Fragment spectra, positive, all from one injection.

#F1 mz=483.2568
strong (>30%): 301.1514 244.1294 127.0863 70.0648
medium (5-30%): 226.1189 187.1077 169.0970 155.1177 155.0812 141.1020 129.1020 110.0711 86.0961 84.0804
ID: Likely formula C21H34N6O7 ([M+H]+, ion C21H35N6O7+). Confidence 0.82. tR 2.3 min.
Peaks:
m/z 301.1514 C12H21N4O5+
m/z 244.1294 C10H18N3O4+
m/z 226.1189 C10H16N3O3+
m/z 187.1077 C8H15N2O3+
m/z 169.0970 C8H13N2O2+
m/z 155.1177 C8H15N2O+
m/z 155.0812 C7H11N2O2+
m/z 141.1020 C7H13N2O+
m/z 129.1020 C6H13N2O+
m/z 127.0863 C6H11N2O+
m/z 110.0711 C5H8N3+
m/z 86.0961 C5H12N+
m/z 84.0804 C5H10N+
m/z 70.0648 C4H8N+

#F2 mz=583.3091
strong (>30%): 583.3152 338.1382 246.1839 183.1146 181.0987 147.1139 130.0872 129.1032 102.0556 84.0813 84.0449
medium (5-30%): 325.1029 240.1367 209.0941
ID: Small ions: 102.0556 C4H8NO2+, 84.0813 C5H10N+, 84.0449 C4H6NO+. tR 2.3 min.

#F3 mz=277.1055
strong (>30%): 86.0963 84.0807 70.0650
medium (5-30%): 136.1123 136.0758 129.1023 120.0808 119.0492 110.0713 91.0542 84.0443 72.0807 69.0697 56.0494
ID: Small ions: 136.0758 C8H10NO+, 129.1023 C6H13N2O+, 120.0808 C8H10N+, 110.0713 C5H8N3+, 91.0542 C7H7+, 86.0963 C5H12N+, 84.0807 C5H10N+, 84.0443 C4H6NO+, 72.0807 C4H10N+, 70.0650 C4H8N+, 69.0697 C5H9+, 56.0494 C3H6N+. tR 2.3 min.

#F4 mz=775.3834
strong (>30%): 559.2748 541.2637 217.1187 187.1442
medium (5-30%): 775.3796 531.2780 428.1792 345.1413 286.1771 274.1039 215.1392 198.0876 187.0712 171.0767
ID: Small ions: 171.0767 C7H11N2O3+. tR 2.3 min.

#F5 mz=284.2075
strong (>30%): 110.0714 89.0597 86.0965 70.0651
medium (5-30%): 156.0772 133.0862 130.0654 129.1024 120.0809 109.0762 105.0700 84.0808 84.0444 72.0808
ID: Ion formula probably C12H30NO6+. Likely class: Organooxygen compounds. This scan alone may not settle the call. Confidence 0.80. tR 2.3 min.
Peaks:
m/z 105.0700 C8H9+
m/z 89.0597 C4H9O2+

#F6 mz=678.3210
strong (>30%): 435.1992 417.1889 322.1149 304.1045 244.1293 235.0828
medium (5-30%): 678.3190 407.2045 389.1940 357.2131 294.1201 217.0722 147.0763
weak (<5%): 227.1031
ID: Ion formula probably C29H44N9O10+. Likely class: Polypeptides. Confidence 0.85. tR 2.4 min.
Peaks:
m/z 678.3190 C29H44N9O10+ precursor
m/z 417.1889 C19H25N6O5+
m/z 407.2045 C18H27N6O5+
m/z 389.1940 C18H25N6O4+
m/z 322.1149 C13H16N5O5+
m/z 244.1293 C10H18N3O4+
m/z 235.0828 C10H11N4O3+
m/z 227.1031 C10H15N2O4+
m/z 217.0722 C10H9N4O2+
m/z 147.0763 C5H11N2O3+

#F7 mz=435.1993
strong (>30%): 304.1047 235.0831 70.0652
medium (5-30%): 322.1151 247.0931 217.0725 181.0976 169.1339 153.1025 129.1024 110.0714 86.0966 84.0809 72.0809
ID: Formula candidates: C19H27N6O6+ (100% of fragment height). Top candidate: [M+H]+ of C19H26N6O6. Under C19H27N6O6+: main product ions: 322.1151 C13H16N5O5+, 304.1047 C13H14N5O4+, 235.0831 C10H11N4O3+, 217.0725 C10H9N4O2+, 181.0976 C9H13N2O2+, 169.1339 C9H17N2O+, 153.1025 C8H13N2O+, 129.1024 C6H13N2O+, 110.0714 C5H8N3+, 86.0966 C5H12N+, 84.0809 C5H10N+, 72.0809 C4H10N+, 70.0652 C4H8N+. tR 2.4 min.

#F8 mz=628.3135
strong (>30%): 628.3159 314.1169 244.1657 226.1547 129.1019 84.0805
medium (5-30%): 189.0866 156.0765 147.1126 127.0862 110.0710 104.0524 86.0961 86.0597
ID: Likely formula C27H45N7O8S ([M+H]+, ion C27H46N7O8S+). This scan alone may not settle the call. Confidence 0.83. tR 2.4 min.
Chance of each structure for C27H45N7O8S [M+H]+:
CSCCC(NC(=O)C(C)NC(=O)C1CCC(=O)N1)C(=O)NC(C)C(=O)N1CCCC1C(=O)NC(CCCCN)C(=O)O (in silico): 0.16
something else: 0.84
Peaks:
m/z 628.3159 C27H46N7O8S+ precursor
m/z 244.1657 C11H22N3O3+
m/z 226.1547 C11H20N3O2+
m/z 189.0866 C7H13N2O4+
m/z 156.0765 C6H10N3O2+
m/z 147.1126 C6H15N2O2+
m/z 129.1019 C6H13N2O+
m/z 127.0862 C6H11N2O+
m/z 110.0710 C5H8N3+
m/z 104.0524 C4H10NS+
m/z 86.0961 C5H12N+
m/z 86.0597 C4H8NO+
m/z 84.0805 C5H10N+

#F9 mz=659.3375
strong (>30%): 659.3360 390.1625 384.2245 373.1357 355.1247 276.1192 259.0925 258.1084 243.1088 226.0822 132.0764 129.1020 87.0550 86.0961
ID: Likely formula C27H46N8O11 ([M+H]+, ion C27H47N8O11+). Confidence 0.87. tR 2.4 min.
Chance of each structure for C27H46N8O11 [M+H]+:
CCC(C)C(N)C(=O)NCC(=O)NC(C(=O)NC(CC(N)=O)C(=O)NC(CCC(N)=O)C(=O)NC(CCC(=O)O)C(=O)O)C(C)C (in silico): 0.16
something else: 0.84
Peaks:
m/z 659.3360 C27H47N8O11+ precursor
m/z 390.1625 C14H24N5O8+
m/z 373.1357 C14H21N4O8+
m/z 276.1192 C10H18N3O6+
m/z 259.0925 C10H15N2O6+
m/z 258.1084 C10H16N3O5+
m/z 243.1088 C9H15N4O4+
m/z 226.0822 C9H12N3O4+
m/z 132.0764 C4H10N3O2+
m/z 129.1020 C6H13N2O+
m/z 87.0550 C3H7N2O+
m/z 86.0961 C5H12N+

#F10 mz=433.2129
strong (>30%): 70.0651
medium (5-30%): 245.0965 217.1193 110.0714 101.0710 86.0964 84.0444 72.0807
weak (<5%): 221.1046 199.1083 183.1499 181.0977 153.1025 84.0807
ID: Likely formula C18H32N4O6S ([M+H]+, ion C18H33N4O6S+). Confidence 0.84. tR 2.4 min.
Peaks:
m/z 245.0965 C10H17N2O3S+
m/z 217.1193 C9H17N2O4+
m/z 181.0977 C9H13N2O2+
m/z 110.0714 C5H8N3+
m/z 101.0710 C4H9N2O+
m/z 86.0964 C5H12N+
m/z 84.0807 C5H10N+
m/z 84.0444 C4H6NO+
m/z 72.0807 C4H10N+
m/z 70.0651 C4H8N+

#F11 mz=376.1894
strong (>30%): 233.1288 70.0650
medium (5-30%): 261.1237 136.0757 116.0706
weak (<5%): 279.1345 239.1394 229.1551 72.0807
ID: Likely formula C16H29N3O5S ([M+H]+, ion C16H30N3O5S+). Confidence 0.73. tR 2.4 min.
Peaks:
m/z 279.1345 C14H19N2O4+ (loss of C2H11NOS)
m/z 261.1237 C14H17N2O3+
m/z 233.1288 C13H17N2O2+
m/z 136.0757 C8H10NO+
m/z 116.0706 C5H10NO2+
m/z 70.0650 C4H8N+

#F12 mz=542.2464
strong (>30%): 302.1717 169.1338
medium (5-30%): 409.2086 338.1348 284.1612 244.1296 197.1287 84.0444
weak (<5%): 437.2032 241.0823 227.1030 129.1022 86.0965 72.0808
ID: Likely formula C23H35N5O10 ([M+H]+, ion C23H36N5O10+). Likely class: Polypeptides. Confidence 0.87. tR 2.4 min.
Chance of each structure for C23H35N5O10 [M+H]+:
CC(C)C(NC(=O)C1CCCN1C(=O)C(CCC(=O)O)NC(=O)C1CCC(=O)N1)C(=O)NC(CO)C(=O)O (in silico): 0.10
something else: 0.90
Peaks:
m/z 338.1348 C15H20N3O6+
m/z 302.1717 C13H24N3O5+
m/z 284.1612 C13H22N3O4+
m/z 244.1296 C10H18N3O4+
m/z 241.0823 C10H13N2O5+
m/z 197.1287 C10H17N2O2+
m/z 169.1338 C9H17N2O+
m/z 129.1022 C6H13N2O+
m/z 86.0965 C5H12N+
m/z 84.0444 C4H6NO+
m/z 72.0808 C4H10N+

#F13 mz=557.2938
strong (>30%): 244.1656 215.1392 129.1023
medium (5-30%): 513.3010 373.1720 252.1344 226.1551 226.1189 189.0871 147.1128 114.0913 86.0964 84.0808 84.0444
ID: Ion formula probably C24H41N6O9+. Confidence 0.56. tR 2.4 min.
Peaks:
m/z 373.1720 C15H25N4O7+
m/z 252.1344 C12H18N3O3+
m/z 244.1656 C11H22N3O3+
m/z 226.1551 C11H20N3O2+
m/z 226.1189 C10H16N3O3+
m/z 215.1392 C10H19N2O3+
m/z 189.0871 C7H13N2O4+
m/z 147.1128 C6H15N2O2+
m/z 129.1023 C6H13N2O+
m/z 114.0913 C6H12NO+
m/z 86.0964 C5H12N+
m/z 84.0808 C5H10N+
m/z 84.0444 C4H6NO+

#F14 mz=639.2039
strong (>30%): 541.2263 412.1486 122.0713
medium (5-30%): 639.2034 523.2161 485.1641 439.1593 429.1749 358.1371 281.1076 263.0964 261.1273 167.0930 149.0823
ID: Precursor loses H3PO4 to 541.2263. Small ions: 167.0930 C7H11N4O+, 149.0823 C7H9N4+, 122.0713 C6H8N3+. tR 2.4 min.

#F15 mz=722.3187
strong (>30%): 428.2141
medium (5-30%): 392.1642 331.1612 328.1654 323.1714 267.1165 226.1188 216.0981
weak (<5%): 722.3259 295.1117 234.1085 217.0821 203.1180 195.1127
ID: Ion formula probably C32H48N7O10S+. Confidence 0.67. tR 2.4 min.
Chance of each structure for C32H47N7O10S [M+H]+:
CS(=O)CCC(N)C(=O)NC(Cc1ccccc1)C(=O)N1CCCC1C(=O)N1CCCC1C(=O)NC(CCC(N)=O)C(=O)NC(CO)C(=O)O (in silico): 0.10
something else: 0.90
Peaks:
m/z 722.3259 C32H48N7O10S+ precursor
m/z 428.2141 C18H30N5O7+
m/z 226.1188 C10H16N3O3+
m/z 217.0821 C8H13N2O5+
m/z 216.0981 C8H14N3O4+

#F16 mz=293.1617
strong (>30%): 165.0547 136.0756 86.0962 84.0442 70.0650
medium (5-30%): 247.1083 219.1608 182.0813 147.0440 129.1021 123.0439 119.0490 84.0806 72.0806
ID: Ion formula probably C14H21N4O3+. This ion alone may not settle the call. Confidence 0.59. tR 2.4 min.
Peaks:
m/z 247.1083 C13H15N2O3+ (loss of CH6N2)
m/z 219.1608 C12H19N4+ (loss of C2H2O3)
m/z 182.0813 C9H12NO3+
m/z 165.0547 C9H9O3+
m/z 147.0440 C9H7O2+
m/z 136.0756 C8H10NO+
m/z 129.1021 C6H13N2O+
m/z 123.0439 C7H7O2+
m/z 119.0490 C8H7O+
m/z 86.0962 C5H12N+
m/z 84.0806 C5H10N+
m/z 84.0442 C4H6NO+
m/z 72.0806 C4H10N+
m/z 70.0650 C4H8N+

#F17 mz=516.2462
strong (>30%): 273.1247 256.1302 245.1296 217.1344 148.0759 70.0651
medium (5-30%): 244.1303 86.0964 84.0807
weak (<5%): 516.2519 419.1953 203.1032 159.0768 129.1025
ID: Ion formula probably C25H34N5O7+. Confidence 0.51. tR 2.5 min.
Peaks:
m/z 256.1302 C11H18N3O4+
m/z 217.1344 C13H17N2O+
m/z 159.0768 C6H11N2O3+
m/z 148.0759 C9H10NO+
m/z 129.1025 C6H13N2O+
m/z 86.0964 C5H12N+
m/z 84.0807 C5H10N+
m/z 70.0651 C4H8N+

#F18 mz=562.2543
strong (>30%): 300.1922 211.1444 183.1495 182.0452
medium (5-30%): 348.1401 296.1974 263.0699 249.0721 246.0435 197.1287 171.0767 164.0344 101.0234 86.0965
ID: Likely formula C23H39N5O9S ([M+H]+, ion C23H40N5O9S+). Confidence 0.82. tR 2.5 min.
Peaks:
m/z 348.1401 C13H22N3O8+
m/z 300.1922 C14H26N3O4+
m/z 296.1974 C15H26N3O3+
m/z 249.0721 C8H13N2O7+
m/z 246.0435 C9H12NO5S+
m/z 211.1444 C11H19N2O2+
m/z 197.1287 C10H17N2O2+
m/z 183.1495 C10H19N2O+
m/z 182.0452 C8H8NO4+
m/z 171.0767 C7H11N2O3+
m/z 164.0344 C8H6NO3+
m/z 101.0234 C4H5O3+
m/z 86.0965 C5H12N+

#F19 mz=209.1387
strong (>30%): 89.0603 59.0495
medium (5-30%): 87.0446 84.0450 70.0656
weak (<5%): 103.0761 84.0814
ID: Small ions: 89.0603 C4H9O2+, 84.0450 C4H6NO+, 70.0656 C4H8N+, 59.0495 C3H7O+. tR 2.5 min.

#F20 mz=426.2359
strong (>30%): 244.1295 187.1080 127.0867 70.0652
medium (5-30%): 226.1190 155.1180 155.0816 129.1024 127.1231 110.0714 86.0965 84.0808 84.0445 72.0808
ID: Likely formula C19H31N5O6 ([M+H]+, ion C19H32N5O6+). Likely class: Polypeptides. Confidence 0.82. tR 2.5 min.
Peaks:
m/z 244.1295 C10H18N3O4+
m/z 226.1190 C10H16N3O3+
m/z 187.1080 C8H15N2O3+
m/z 155.1180 C8H15N2O+
m/z 155.0816 C7H11N2O2+
m/z 129.1024 C6H13N2O+
m/z 127.1231 C7H15N2+
m/z 127.0867 C6H11N2O+
m/z 110.0714 C5H8N3+
m/z 86.0965 C5H12N+
m/z 84.0808 C5H10N+
m/z 84.0445 C4H6NO+
m/z 72.0808 C4H10N+
m/z 70.0652 C4H8N+

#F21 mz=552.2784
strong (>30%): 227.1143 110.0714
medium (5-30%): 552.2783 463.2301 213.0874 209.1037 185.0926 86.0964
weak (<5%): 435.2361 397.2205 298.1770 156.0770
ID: Ion formula probably C24H38N7O8+. Likely class: Polypeptides. Confidence 0.82. tR 2.5 min.
Peaks:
m/z 552.2783 C24H38N7O8+ precursor
m/z 463.2301 C21H31N6O6+ (loss of C3H7NO2)
m/z 227.1143 C9H15N4O3+
m/z 213.0874 C9H13N2O4+
m/z 209.1037 C9H13N4O2+
m/z 185.0926 C8H13N2O3+
m/z 156.0770 C6H10N3O2+
m/z 110.0714 C5H8N3+
m/z 86.0964 C5H12N+

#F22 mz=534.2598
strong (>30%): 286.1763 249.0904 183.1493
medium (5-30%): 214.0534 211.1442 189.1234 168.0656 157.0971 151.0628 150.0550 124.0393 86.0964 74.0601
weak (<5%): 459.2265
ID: Ion formula probably C22H40N5O8S+. This scan alone may not settle the call. Confidence 0.67. tR 2.5 min.
Peaks:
m/z 286.1763 C13H24N3O4+
m/z 214.0534 C9H12NO3S+
m/z 211.1442 C11H19N2O2+
m/z 189.1234 C8H17N2O3+
m/z 183.1493 C10H19N2O+
m/z 168.0656 C8H10NO3+
m/z 157.0971 C7H13N2O2+
m/z 151.0628 C8H9NO2+•
m/z 150.0550 C8H8NO2+
m/z 124.0393 C6H6NO2+
m/z 86.0964 C5H12N+
m/z 74.0601 C3H8NO+

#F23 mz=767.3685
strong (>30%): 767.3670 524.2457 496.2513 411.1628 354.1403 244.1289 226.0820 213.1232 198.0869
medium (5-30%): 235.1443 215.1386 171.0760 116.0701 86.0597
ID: Small ions: 171.0760 C7H11N2O3+, 116.0701 C5H10NO2+, 86.0597 C4H8NO+. tR 2.5 min.

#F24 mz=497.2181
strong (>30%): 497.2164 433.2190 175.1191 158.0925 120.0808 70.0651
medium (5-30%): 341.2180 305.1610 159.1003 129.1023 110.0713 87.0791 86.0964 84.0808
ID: Formula candidates: C21H33N6O6S+ (100% of fragment height). Small ions: 158.0925 C6H12N3O2+, 129.1023 C6H13N2O+, 120.0808 C8H10N+, 110.0713 C5H8N3+, 86.0964 C5H12N+, 84.0808 C5H10N+, 70.0651 C4H8N+. tR 2.5 min.

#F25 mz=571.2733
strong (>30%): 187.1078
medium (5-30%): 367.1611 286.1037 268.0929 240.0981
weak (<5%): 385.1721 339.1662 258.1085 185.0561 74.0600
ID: Likely formula C24H38N6O10 ([M+H]+, ion C24H39N6O10+). Confidence 0.83. tR 2.5 min.
Peaks:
m/z 286.1037 C11H16N3O6+
m/z 268.0929 C11H14N3O5+
m/z 258.1085 C10H16N3O5+
m/z 240.0981 C10H14N3O4+
m/z 187.1078 C8H15N2O3+
m/z 74.0600 C3H8NO+

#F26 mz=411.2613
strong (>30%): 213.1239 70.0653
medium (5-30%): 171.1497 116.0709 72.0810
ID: Likely CC(C)C(N)C(=O)NC(C(=O)N1CCCC1C(=O)N1CCCC1C(=O)O)C(C)C or a close isomer (C20H34N4O5, [M+H]+). Likely class: Polypeptides. Confidence 0.76. tR 2.6 min.
Chance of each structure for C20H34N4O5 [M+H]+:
CC(C)C(N)C(=O)NC(C(=O)N1CCCC1C(=O)N1CCCC1C(=O)O)C(C)C: 0.76
something else: 0.24
Peaks:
m/z 213.1239 C10H17N2O3+
m/z 171.1497 C9H19N2O+
m/z 116.0709 C5H10NO2+
m/z 72.0810 C4H10N+
m/z 70.0653 C4H8N+

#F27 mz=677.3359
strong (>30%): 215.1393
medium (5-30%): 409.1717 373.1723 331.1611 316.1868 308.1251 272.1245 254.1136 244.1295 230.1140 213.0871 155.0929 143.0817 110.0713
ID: Small ions: 155.0929 C6H11N4O+, 143.0817 C6H11N2O2+, 110.0713 C5H8N3+. tR 2.6 min.

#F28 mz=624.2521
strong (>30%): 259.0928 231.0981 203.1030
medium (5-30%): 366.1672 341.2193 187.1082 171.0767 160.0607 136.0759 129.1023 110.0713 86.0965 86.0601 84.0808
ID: Formula candidates: C27H38N5O12+ (100% of fragment height). Small ions: 171.0767 C7H11N2O3+, 160.0607 C6H10NO4+, 136.0759 C8H10NO+, 129.1023 C6H13N2O+, 110.0713 C5H8N3+, 86.0965 C5H12N+, 86.0601 C4H8NO+, 84.0808 C5H10N+. tR 2.6 min.

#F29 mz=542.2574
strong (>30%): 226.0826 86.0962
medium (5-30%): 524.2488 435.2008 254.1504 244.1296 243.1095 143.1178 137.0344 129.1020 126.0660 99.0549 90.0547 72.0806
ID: Small ions: 143.1178 C7H15N2O+, 129.1020 C6H13N2O+, 126.0660 C5H8N3O+, 99.0549 C4H7N2O+, 90.0547 C3H8NO2+, 86.0962 C5H12N+, 72.0806 C4H10N+. tR 2.6 min.

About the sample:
Sample origin: Escherichia coli
Mass spectrometer: Orbitrap ID-X
Study design: Lasso peptide biosynthetic gene clusters were expressed in heterologous hosts (Burkholderia, Escherichia coli, Streptomyces coelicolor). Cultures were grown in different media and extracted with several methods, with empty-vector strains as controls.
Method: Orbitrap ID-X LC-MS/MS
Medium: M20
Extract: XAD resin
Study: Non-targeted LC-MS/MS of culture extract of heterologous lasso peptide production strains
